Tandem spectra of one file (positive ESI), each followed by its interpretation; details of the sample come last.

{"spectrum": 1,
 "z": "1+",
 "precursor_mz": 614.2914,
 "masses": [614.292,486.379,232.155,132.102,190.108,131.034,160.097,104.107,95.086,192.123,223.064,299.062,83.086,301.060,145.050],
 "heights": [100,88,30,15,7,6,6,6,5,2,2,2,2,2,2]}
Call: By mass alone: 160.097 C7H14NO3+, 132.102 C6H14NO2+, 131.034 C5H7O4+, 104.107 C5H14NO+, 95.086 C7H11+. No formula scored well. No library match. Observed at 12.4 min.

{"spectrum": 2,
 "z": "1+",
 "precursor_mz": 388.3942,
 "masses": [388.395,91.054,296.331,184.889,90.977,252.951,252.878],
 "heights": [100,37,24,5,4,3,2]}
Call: By mass alone: 91.054 C7H7+. Possible markers: 91.054 (benzyl or tropylium). No formula scored well. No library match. Observed at 13.1 min.

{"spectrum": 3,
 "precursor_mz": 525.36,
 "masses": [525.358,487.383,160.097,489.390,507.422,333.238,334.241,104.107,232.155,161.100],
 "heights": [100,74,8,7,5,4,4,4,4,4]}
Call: By mass alone: 160.097 C7H14NO3+, 104.107 C5H14NO+. No formula scored well. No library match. Observed at 12.2 min.

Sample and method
Source given for the study: Pseudonitzschia
Acquired on: Q-Exactive
Study design: Untargeted metabolomics of dissolved organic matter from cultures of five Pseudo-nitzschia species and from coastal seawater samples. Cultures were sampled as filtered (DOM) or unfiltered material, alongside culture medium and procedure blanks.
This injection: extract: unfiltered; material: coastal seawater dissolved organic matter; setting: coastal seawater site
Data set: Pseudonitzschia Metabolomes
